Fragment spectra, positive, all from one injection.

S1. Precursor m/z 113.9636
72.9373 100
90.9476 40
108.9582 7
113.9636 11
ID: Reads as iron adduct ion (FeC2H4NO+). RT = 162 s

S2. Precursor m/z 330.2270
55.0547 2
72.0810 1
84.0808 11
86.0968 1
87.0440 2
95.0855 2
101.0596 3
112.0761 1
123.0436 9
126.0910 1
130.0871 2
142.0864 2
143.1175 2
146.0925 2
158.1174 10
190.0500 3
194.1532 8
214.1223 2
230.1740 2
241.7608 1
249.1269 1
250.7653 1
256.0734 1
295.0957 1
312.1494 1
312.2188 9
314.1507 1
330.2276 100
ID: Best ion formula, uncertain: C17H32NO5+. RT = 164 s

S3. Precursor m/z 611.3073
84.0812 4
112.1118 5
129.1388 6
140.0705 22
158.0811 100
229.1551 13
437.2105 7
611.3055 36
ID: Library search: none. No confident formula. Fragments with one fitting formula: 158.0811 C7H12NO3+, 140.0705 C7H10NO2+, 129.1388 C7H17N2+, 112.1118 C7H14N+. RT = 166 s

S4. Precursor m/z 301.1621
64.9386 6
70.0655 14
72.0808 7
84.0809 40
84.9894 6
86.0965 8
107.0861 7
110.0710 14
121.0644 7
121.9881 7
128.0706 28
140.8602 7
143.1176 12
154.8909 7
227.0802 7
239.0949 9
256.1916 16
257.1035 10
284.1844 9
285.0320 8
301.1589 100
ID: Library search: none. No confident formula. Fragments with one fitting formula: 143.1176 C7H15N2O+, 128.0706 C6H10NO2+, 121.0644 C8H9O+, 110.0710 C5H8N3+, 107.0861 C8H11+, 86.0965 C5H12N+, 84.0809 C5H10N+, 70.0655 C4H8N+. Possible markers: 110.0710 (histidine immonium), 86.0965 (leucine or isoleucine immonium), 84.0809 (lysine or pipecolate immonium). RT = 167 s

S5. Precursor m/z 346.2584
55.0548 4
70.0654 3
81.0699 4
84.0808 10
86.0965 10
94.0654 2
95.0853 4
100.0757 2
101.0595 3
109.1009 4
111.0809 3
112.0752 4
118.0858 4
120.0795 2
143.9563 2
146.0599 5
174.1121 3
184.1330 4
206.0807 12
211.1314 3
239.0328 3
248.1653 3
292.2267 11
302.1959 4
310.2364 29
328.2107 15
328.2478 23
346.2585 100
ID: C18H36NO5+; most likely C18H35NO5 as [M+H]+. No structure assigned. RT = 167 s.
Structure candidates for C18H35NO5 [M+H]+, most likely first: CC1NC(CCC(O)CCCCCCC(O)CC(=O)O)CCC1O 6%; Broussonetine D, O=C(CCCCO)CCCCCCCCC1NC(CO)C(O)C1O 4%; not listed 90%

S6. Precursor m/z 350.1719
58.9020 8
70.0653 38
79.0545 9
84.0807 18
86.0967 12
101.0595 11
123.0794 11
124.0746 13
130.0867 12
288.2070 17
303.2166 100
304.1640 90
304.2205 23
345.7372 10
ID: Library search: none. No confident formula. Fragments with one fitting formula: 130.0867 C6H12NO2+, 101.0595 C5H9O2+, 86.0967 C5H12N+, 84.0807 C5H10N+, 79.0545 C6H7+, 70.0653 C4H8N+. Possible markers: 84.0807 (lysine or pipecolate immonium), 70.0653 (proline immonium). RT = 168 s

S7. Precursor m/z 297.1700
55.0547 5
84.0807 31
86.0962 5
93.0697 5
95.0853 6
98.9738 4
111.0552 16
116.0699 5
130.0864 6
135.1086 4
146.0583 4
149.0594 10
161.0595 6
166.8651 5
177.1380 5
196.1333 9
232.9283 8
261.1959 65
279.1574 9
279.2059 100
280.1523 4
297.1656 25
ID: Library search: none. No confident formula. Fragments with one fitting formula: 130.0864 C6H12NO2+, 116.0699 C5H10NO2+, 111.0552 C5H7N2O+, 95.0853 C7H11+, 86.0962 C5H12N+, 84.0807 C5H10N+. Possible markers: 84.0807 (lysine or pipecolate immonium). RT = 170 s

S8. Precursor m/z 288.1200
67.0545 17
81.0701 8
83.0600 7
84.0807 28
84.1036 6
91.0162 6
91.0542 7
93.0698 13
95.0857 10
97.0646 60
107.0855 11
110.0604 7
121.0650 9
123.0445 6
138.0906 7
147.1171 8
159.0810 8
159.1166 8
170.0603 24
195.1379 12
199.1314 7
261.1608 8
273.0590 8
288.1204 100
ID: Best ion formula, uncertain: C14H19NNaO4+. This scan alone may not settle the call. RT = 171 s.
Structure candidates for C14H19NO4 [M+Na]+, most likely first: (4-nitrophenyl) octanoate, CCCCCCCC(=O)Oc1ccc([N+](=O)[O-])cc1 18%; CNC(=O)CC(C(=O)O)c1ccc(OC(C)C)cc1 4%; not listed 78%

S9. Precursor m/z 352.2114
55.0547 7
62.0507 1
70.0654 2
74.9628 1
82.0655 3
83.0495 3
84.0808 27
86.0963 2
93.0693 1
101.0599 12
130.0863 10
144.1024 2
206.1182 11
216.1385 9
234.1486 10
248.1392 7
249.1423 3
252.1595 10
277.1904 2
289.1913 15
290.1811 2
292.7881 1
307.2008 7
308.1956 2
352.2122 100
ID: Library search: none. No confident formula. Fragments with one fitting formula: 144.1024 C7H14NO2+, 130.0863 C6H12NO2+, 101.0599 C5H9O2+, 84.0808 C5H10N+, 83.0495 C5H7O+, 82.0655 C5H8N+, 70.0654 C4H8N+, 55.0547 C4H7+. Possible markers: 84.0808 (lysine or pipecolate immonium). RT = 172 s

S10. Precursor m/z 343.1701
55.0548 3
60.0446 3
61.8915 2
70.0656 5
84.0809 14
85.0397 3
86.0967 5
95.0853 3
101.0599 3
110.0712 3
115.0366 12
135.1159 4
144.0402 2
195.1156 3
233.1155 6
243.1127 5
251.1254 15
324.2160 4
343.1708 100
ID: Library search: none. No confident formula. Fragments with one fitting formula: 101.0599 C5H9O2+, 95.0853 C7H11+, 86.0967 C5H12N+, 85.0397 C3H5N2O+, 84.0809 C5H10N+, 70.0656 C4H8N+, 60.0446 C2H6NO+, 55.0548 C4H7+. Possible markers: 86.0967 (leucine or isoleucine immonium), 84.0809 (lysine or pipecolate immonium), 70.0656 (proline immonium). RT = 175 s

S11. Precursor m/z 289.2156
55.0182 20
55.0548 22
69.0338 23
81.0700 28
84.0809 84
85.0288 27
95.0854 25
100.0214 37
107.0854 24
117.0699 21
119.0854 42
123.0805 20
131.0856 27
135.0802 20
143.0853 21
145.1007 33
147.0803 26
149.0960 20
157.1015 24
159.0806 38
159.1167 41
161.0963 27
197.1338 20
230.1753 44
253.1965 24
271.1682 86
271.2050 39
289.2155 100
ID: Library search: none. No confident formula. Mass differences fit H2O to 271.2050. Fragments with one fitting formula: 159.1167 C12H15+, 145.1007 C11H13+, 131.0856 C10H11+, 119.0854 C9H11+, 95.0854 C7H11+, 85.0288 C4H5O2+, 84.0809 C5H10N+, 81.0700 C6H9+. Possible markers: 84.0809 (lysine or pipecolate immonium). RT = 176 s

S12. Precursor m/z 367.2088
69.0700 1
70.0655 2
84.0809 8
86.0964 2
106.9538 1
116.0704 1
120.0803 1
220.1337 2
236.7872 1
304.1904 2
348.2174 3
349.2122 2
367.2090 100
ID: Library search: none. No confident formula. Fragments with one fitting formula: 120.0803 C8H10N+, 116.0704 C5H10NO2+, 86.0964 C5H12N+, 84.0809 C5H10N+, 70.0655 C4H8N+, 69.0700 C5H9+. Possible markers: 86.0964 (leucine or isoleucine immonium), 84.0809 (lysine or pipecolate immonium), 70.0655 (proline immonium). RT = 177 s

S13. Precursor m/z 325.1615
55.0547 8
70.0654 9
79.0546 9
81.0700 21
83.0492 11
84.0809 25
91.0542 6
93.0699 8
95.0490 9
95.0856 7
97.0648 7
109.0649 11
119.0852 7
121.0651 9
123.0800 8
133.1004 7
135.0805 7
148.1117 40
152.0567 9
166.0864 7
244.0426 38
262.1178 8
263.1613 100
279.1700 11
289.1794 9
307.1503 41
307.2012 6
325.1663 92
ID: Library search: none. No confident formula. Mass differences fit H2O to 307.1503. Fragments with one fitting formula: 148.1117 C10H14N+, 121.0651 C8H9O+, 109.0649 C7H9O+, 95.0490 C6H7O+, 84.0809 C5H10N+, 83.0492 C5H7O+, 81.0700 C6H9+, 79.0546 C6H7+. Possible markers: 84.0809 (lysine or pipecolate immonium). RT = 179 s

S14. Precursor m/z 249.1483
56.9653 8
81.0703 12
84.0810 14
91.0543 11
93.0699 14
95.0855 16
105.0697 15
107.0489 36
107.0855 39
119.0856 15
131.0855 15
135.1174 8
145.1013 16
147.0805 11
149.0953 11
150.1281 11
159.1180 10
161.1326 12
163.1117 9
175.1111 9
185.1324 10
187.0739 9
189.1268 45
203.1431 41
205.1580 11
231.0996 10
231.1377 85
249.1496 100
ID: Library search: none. No confident formula. Mass differences fit H2O to 231.1377, CO2 to 205.1580, CH2O2 to 203.1431, C2H4O2 to 189.1268. Fragments with one fitting formula: 145.1013 C11H13+, 131.0855 C10H11+, 119.0856 C9H11+, 107.0855 C8H11+, 107.0489 C7H7O+, 105.0697 C8H9+, 95.0855 C7H11+, 93.0699 C7H9+. RT = 179 s

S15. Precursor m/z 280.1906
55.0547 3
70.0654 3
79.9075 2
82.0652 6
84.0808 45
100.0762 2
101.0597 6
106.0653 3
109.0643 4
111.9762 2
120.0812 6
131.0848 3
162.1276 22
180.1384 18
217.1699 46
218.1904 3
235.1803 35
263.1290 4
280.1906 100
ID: Ion formula C16H26NO3+; adduct and structure open. Another ion of the same compound would help confirm this. RT = 181 s

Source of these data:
Sample origin: Mus musculus
Acquired on: Q Exactive
Preparation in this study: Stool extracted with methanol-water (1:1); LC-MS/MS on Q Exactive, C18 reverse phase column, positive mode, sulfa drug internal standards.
Sample: strain: C57BL/6N; extract: methanol-water (1:1); treatment: BBS (control); latitude and longitude as deposited: 42.06 N, 87.67 W; sleep: ad libitum; method: C18 reverse phase, positive mode, Q Exactive; material: stool; time: surgery
Dataset: ONR Primary - Stool
